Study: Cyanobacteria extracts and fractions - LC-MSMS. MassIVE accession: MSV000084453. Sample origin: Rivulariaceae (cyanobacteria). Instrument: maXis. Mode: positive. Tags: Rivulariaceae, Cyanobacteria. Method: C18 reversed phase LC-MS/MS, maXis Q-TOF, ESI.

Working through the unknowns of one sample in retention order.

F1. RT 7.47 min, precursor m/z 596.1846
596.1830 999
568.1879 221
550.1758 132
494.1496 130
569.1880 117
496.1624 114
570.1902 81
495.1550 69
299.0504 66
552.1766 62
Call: Neutral losses: CO to 568.1879, CH2O2 to 550.1758.

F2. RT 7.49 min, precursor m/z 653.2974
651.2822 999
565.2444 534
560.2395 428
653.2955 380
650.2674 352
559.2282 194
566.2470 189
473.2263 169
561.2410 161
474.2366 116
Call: Formula candidates: C29H50O14P+ (score 0.28, explains 97%). Neutral losses: C6H12O6 to 473.2263.

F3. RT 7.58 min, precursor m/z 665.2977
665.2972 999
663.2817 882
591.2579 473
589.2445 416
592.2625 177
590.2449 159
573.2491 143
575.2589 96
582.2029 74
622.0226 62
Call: Best ion formula, uncertain: C35H46NaO11+.

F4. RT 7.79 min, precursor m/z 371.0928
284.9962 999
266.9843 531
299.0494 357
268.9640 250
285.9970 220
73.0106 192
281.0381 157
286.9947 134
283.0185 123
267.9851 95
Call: Probably not a sample metabolite as such: iron adduct ion, FeC14H23N2O6+. A better scan would help confirm this.

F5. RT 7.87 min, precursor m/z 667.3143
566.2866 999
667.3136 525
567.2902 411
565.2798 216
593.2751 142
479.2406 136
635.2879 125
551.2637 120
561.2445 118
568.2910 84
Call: Formula candidates: C37H47O11+ (score 0.75, explains 91%). If right, neutral C37H46O11, [M+H]+. Under C37H47O11+: main product ions: 635.2879 C36H43O10+, 593.2751 C34H41O9+, 565.2798 C33H41O8+, 561.2445 C33H37O8+, 551.2637 C32H39O8+, 479.2406 C29H35O6+.

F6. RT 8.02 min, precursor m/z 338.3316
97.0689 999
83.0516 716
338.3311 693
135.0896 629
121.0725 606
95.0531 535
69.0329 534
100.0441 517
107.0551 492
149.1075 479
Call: No confident match or formula.

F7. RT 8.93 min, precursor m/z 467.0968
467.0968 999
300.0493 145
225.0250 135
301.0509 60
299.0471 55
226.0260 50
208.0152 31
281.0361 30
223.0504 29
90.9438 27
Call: Likely inorganic or metal-containing ion. A better scan would help confirm this.

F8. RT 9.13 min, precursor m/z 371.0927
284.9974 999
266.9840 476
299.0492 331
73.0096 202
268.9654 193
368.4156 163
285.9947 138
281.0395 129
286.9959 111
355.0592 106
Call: Probably not a sample metabolite as such: iron adduct ion, FeC14H23N2O6+. A better scan would help confirm this.

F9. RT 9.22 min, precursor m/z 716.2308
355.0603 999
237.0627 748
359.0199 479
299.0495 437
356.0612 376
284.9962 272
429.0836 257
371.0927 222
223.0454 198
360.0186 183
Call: Formula candidates: C27H42NO21+ (score 0.10, explains 97%).

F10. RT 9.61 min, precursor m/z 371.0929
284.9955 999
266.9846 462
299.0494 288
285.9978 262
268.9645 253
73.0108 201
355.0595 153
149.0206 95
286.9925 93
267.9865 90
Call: Formula candidates: C15H19N2O7S+ (score 0.18, explains 58%).

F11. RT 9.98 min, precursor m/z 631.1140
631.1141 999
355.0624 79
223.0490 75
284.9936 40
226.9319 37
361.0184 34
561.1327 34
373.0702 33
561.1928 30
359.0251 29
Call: Likely inorganic or metal-containing ion. A better scan would help confirm this.

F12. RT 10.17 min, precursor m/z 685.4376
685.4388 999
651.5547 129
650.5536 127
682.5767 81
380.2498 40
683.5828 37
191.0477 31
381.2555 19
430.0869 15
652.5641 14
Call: Best ion formula, uncertain: C42H63NaO4P+. This ion alone may not settle the call.

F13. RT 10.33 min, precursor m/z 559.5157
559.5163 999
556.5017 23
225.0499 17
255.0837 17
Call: Likely inorganic or metal-containing ion. A better scan would help confirm this.

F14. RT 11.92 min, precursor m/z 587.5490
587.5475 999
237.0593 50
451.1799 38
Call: Likely inorganic or metal-containing ion. A better scan would help confirm this.

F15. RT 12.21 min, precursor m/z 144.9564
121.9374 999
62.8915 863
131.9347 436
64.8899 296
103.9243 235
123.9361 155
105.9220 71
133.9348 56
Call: Likely inorganic or metal-containing ion.
